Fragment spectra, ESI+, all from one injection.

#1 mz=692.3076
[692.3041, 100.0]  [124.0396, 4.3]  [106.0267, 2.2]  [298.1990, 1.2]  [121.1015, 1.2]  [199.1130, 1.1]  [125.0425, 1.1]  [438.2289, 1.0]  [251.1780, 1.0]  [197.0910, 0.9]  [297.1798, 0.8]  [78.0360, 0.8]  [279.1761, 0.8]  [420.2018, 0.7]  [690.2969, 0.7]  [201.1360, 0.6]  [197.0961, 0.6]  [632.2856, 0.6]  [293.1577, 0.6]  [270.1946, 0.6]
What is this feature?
Neutral losses: C2H4O2 to 632.2856. Best ion formula, uncertain: C36H47NNaO11+. This ion alone may not settle the call. Retention time: 6.5 min.

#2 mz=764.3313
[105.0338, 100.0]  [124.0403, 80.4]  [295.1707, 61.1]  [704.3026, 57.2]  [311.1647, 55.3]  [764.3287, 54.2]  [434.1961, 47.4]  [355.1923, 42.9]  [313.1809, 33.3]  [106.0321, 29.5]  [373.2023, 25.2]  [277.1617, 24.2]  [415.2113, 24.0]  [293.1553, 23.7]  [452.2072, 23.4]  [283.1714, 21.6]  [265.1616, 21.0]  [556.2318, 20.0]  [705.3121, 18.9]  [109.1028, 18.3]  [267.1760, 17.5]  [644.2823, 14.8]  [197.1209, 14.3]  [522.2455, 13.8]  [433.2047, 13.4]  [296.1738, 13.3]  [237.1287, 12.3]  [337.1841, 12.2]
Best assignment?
Main product ions: 124.0403 C6H6NO2+, 105.0338 C7H5O+. Best ion formula, uncertain: C41H50NO13+. Retention time: 6.5 min.

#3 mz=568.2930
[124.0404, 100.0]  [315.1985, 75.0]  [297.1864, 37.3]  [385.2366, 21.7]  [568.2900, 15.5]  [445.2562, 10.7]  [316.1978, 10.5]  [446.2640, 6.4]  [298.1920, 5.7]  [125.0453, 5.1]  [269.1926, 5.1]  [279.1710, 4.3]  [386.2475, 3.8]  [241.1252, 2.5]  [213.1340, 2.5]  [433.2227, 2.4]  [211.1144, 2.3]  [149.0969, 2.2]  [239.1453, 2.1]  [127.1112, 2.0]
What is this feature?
Assigned ions: 445.2562 C26H37O6+, 385.2366 C24H33O4+, 297.1864 C20H25O2+, 279.1710 C20H23O+, 269.1926 C19H25O+, 124.0404 C6H6NO2+. Ion C32H42NO8+, likely [M+H]+ of C32H41NO8; structure open. Retention time: 6.5 min.
Ranked candidates for C32H41NO8 [M+H]+: CC(=O)OC1(C)C(OC(=O)C(C)C)C(OC(=O)c2cccnc2)C2(C)C(C)=CCCC2C1(C)CCC1=CC(=O)OC1 (in silico): 10%; CCCC(=O)OC1C(C)CC2(OC(C)=O)C(=O)C(C)=CC3C(CCC4(CO4)C(OC(=O)c4cccnc4)C12)C3(C)C (in silico): 5%; other: 85%

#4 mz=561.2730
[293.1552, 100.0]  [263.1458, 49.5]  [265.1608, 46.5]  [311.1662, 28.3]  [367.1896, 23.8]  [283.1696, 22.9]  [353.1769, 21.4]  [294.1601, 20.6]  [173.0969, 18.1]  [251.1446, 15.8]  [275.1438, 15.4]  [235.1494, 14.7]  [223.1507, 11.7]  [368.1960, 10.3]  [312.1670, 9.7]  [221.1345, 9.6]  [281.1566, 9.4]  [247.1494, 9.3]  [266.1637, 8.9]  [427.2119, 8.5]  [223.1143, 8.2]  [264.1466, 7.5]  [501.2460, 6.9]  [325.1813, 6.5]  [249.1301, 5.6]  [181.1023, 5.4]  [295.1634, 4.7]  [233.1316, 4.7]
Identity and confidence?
Ion C30H41O10+, likely [M+H]+ of C30H40O10; structure open. This ion alone may not settle the call. Retention time: 6.6 min.

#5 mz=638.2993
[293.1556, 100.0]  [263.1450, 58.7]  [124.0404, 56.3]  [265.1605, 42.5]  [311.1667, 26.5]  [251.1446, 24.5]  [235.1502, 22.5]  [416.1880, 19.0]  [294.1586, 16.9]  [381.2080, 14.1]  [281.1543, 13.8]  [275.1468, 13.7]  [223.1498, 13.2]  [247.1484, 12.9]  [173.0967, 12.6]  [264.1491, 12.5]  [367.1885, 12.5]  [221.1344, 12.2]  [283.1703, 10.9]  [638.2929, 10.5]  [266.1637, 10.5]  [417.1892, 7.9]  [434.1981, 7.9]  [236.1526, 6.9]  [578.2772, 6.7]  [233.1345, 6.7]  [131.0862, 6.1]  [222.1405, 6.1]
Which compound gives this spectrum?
Main product ions: 265.1605 C19H21O+, 263.1450 C19H19O+, 124.0404 C6H6NO2+. [M+H]+ of C35H43NO10; a weak lead is C=C(C)C1C=CC(OC(=O)c2cccnc2)C23COC(C)(C(=O)C4(OC(C)=O)CC(C)C(OC(=O)CCC)C4C2OC(=O)CC)C13 or something close to it. Retention time: 6.6 min.
Ranked candidates for C35H43NO10 [M+H]+: C=C(C)C1C=CC(OC(=O)c2cccnc2)C23COC(C)(C(=O)C4(OC(C)=O)CC(C)C(OC(=O)CC)C4C2OC(=O)CCC)C13: 10%; C=C(C)C1C=CC(OC(=O)c2ccccn2)C23COC(C)(C(=O)C4(OC(C)=O)CC(C)C(OC(=O)CC)C4C2OC(=O)CCC)C13: 5%; C=C(C)C1C=CC(OC(=O)c2cccnc2)C23COC(C)(C(=O)C4(OC(C)=O)CC(C)C(OC(=O)CCC)C4C2OC(=O)CC)C13: 5%; C=C(C)C1C=CC(OC(=O)c2ccccn2)C23COC(C)(C(=O)C4(OC(C)=O)CC(C)C(OC(=O)CCC)C4C2OC(=O)CC)C13: 4%; other: 76%

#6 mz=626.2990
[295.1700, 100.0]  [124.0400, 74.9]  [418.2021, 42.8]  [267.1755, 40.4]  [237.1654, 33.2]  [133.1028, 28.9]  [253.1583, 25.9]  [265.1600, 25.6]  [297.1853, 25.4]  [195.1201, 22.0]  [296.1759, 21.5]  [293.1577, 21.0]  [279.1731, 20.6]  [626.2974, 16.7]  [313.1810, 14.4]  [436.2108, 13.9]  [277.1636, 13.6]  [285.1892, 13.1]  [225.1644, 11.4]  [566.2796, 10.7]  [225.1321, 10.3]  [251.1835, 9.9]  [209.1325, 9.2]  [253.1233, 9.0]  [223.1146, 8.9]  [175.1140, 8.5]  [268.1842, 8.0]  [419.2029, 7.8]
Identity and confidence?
Neutral losses: C2H4O2 to 566.2796. Fragment formulas: 295.1700 C20H23O2+, 267.1755 C19H23O+, 124.0400 C6H6NO2+. Best ion formula, uncertain: C34H44NO10+. Retention time: 6.7 min.

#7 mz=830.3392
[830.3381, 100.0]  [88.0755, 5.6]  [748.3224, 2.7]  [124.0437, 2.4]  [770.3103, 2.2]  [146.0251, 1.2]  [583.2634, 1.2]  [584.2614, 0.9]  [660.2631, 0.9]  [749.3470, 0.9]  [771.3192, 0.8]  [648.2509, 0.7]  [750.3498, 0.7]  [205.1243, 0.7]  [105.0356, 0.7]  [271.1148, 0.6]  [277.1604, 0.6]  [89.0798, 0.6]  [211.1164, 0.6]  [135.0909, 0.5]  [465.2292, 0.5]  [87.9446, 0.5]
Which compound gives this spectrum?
Neutral losses: C2H4O2 to 770.3103. Ion C43H53NNaO14+, likely [M+Na]+ of C43H53NO14; structure open. A better scan would help confirm this. Retention time: 6.7 min.
Ranked candidates for C43H53NO14 [M+Na]+: Jatrophane 3, C=C1C(OC(=O)C(C)C)C(O)C(OC(=O)c2cccnc2)C(C)(C)C=CC(C)C(OC(C)=O)C2(O)CC(C)(OC(C)=O)C(OC(=O)c3ccccc3)C2C1OC(C)=O: 35%; other: 65%

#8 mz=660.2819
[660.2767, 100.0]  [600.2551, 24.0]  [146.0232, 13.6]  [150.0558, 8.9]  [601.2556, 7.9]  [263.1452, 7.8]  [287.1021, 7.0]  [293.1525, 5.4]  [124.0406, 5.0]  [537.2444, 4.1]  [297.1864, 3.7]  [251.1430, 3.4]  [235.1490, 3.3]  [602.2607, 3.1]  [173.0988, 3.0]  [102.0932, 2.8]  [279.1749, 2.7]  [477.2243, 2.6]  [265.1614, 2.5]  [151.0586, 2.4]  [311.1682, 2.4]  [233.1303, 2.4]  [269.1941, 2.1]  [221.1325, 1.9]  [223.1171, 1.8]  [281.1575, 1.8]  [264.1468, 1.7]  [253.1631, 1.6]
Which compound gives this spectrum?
Neutral losses: C2H4O2 to 600.2551. Ion C35H43NNaO10+, likely [M+Na]+ of C35H43NO10; structure open. A better scan would help confirm this. Retention time: 6.7 min.
Ranked candidates for C35H43NO10 [M+Na]+: C=C(C)C1C=CC(OC(=O)c2ccccn2)C23COC(C)(C(=O)C4(OC(C)=O)CC(C)C(OC(=O)CCC)C4C2OC(=O)CC)C13: 8%; C=C(C)C1C=CC(OC(=O)c2ccccn2)C23COC(C)(C(=O)C4(OC(C)=O)CC(C)C(OC(=O)CC)C4C2OC(=O)CCC)C13: 7%; other: 85%

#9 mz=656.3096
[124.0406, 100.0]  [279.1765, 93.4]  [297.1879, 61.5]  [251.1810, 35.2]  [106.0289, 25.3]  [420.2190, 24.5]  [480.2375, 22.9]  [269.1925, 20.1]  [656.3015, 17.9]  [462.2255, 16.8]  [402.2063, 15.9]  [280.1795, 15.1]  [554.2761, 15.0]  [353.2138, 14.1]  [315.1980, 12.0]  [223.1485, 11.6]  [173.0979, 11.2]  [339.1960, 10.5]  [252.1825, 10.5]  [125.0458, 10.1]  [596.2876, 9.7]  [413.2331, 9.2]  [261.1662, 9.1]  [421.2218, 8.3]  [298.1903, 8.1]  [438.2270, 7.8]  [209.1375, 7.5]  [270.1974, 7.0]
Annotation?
Assigned ions: 297.1879 C13H29O7+, 251.1810 C19H23+, 124.0406 C6H6NO2+. Ion C35H46NO11+, likely [M+H]+ of C35H45NO11; structure open. Retention time: 6.8 min.
Ranked candidates for C35H45NO11 [M+H]+: C=C1CC(OC(C)=O)C(OC(=O)c2cccnc2)C(C)(C)C=CC(C)C(=O)C2(OC(C)=O)CC(C)C(OC(=O)CC)C2C1OC(C)=O: 23%; other: 77%

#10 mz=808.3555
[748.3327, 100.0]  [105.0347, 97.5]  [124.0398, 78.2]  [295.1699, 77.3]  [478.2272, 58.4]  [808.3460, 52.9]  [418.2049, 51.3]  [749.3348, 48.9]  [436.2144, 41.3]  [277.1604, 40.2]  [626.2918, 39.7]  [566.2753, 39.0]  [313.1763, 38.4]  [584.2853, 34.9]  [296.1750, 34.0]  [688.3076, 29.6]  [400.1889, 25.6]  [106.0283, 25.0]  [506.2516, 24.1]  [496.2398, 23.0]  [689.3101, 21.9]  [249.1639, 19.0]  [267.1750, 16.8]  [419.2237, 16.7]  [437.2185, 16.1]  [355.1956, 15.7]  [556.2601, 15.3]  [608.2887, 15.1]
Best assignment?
Neutral losses: C2H4O2 to 748.3327. Peaks explained: 748.3327 C41H50NO12+, 295.1699 C20H23O2+, 124.0398 C6H6NO2+, 105.0347 C7H5O+. [M+H]+ of C43H53NO14; a weak lead is Jatrophane 3, C=C1C(OC(=O)C(C)C)C(O)C(OC(=O)c2cccnc2)C(C)(C)C=CC(C)C(OC(C)=O)C2(O)CC(C)(OC(C)=O)C(OC(=O)c3ccccc3)C2C1OC(C)=O or something close to it. Retention time: 6.9 min.
Ranked candidates for C43H53NO14 [M+H]+: Jatrophane 3, C=C1C(OC(=O)C(C)C)C(O)C(OC(=O)c2cccnc2)C(C)(C)C=CC(C)C(OC(C)=O)C2(O)CC(C)(OC(C)=O)C(OC(=O)c3ccccc3)C2C1OC(C)=O: 10%; other: 90%

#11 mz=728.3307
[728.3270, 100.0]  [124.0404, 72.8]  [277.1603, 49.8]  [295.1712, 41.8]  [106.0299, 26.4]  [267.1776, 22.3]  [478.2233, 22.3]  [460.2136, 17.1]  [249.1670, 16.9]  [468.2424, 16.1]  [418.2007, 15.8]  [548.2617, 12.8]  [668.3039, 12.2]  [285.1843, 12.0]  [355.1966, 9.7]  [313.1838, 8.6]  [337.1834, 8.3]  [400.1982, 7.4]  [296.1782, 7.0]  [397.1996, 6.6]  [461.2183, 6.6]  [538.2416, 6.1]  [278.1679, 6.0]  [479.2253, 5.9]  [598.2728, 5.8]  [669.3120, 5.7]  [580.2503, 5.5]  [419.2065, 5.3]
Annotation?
Neutral losses: C2H4O2 to 668.3039, C6H12O6 to 548.2617. Fragments: 418.2007 C26H28NO4+, 277.1603 C20H21O+, 267.1776 C12H27O6+, 249.1670 C12H25O5+, 124.0404 C6H6NO2+, 106.0299 C6H4NO+. Best ion formula, uncertain: C38H50NO13+. Retention time: 7.0 min.

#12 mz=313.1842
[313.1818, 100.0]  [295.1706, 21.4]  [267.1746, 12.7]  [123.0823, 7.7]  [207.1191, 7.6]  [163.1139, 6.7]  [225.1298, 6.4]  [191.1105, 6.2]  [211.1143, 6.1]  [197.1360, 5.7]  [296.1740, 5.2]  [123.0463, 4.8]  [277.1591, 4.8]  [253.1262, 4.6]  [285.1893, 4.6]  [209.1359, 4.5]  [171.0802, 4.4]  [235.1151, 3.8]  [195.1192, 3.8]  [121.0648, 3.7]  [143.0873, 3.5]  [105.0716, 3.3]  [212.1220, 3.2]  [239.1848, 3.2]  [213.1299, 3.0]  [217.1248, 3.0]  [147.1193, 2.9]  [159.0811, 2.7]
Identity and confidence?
Neutral losses: H2O to 295.1706, CO to 285.1893, C2H2O3 to 239.1848. Best ion formula, uncertain: C13H29O8+. May be an in-source fragment. Retention time: 7.0 min.

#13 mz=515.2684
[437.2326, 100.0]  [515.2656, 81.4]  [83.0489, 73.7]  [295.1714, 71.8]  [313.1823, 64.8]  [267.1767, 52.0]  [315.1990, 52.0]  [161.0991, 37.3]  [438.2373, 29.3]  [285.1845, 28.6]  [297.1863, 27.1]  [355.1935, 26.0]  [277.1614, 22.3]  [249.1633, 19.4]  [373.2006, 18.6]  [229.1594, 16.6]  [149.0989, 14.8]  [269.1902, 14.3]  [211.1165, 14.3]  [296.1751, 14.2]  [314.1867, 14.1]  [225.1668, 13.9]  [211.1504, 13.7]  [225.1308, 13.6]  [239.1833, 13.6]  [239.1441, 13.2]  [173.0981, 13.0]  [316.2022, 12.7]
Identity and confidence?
Best ion formula, uncertain: C29H39O8+. A better scan would help confirm this. Retention time: 7.0 min.

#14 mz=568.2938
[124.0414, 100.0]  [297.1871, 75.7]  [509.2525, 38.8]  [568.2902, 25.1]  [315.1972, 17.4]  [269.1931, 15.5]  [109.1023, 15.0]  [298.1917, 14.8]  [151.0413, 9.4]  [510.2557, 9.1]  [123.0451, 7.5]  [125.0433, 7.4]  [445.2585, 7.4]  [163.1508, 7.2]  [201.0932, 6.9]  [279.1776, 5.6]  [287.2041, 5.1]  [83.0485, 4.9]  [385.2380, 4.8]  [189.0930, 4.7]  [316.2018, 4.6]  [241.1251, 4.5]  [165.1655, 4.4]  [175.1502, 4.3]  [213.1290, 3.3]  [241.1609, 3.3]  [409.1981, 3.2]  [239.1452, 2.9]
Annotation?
Peaks explained: 509.2525 C30H37O7+, 445.2585 C26H37O6+, 123.0451 C7H7O2+, 109.1023 C8H13+. Ion C32H42NO8+, likely [M+H]+ of C32H41NO8; structure open. Retention time: 7.1 min.

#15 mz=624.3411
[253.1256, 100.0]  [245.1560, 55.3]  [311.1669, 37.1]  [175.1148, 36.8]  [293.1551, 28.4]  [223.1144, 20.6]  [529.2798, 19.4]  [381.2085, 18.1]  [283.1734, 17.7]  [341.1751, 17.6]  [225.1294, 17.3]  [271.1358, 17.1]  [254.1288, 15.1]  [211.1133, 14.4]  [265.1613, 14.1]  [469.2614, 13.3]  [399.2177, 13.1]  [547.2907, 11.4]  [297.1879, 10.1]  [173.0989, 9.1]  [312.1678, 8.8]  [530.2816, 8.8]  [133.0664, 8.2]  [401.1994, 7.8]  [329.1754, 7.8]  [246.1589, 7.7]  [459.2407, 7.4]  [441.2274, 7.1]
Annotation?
Best ion formula, uncertain: C32H50NO11+. A better scan would help confirm this. Retention time: 7.1 min.

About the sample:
Mass spectrometer: Maxis II q-TOF
Preparation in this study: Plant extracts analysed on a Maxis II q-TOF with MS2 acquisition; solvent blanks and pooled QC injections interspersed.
Sample: run type: pooled QC
Title: Various plant parts
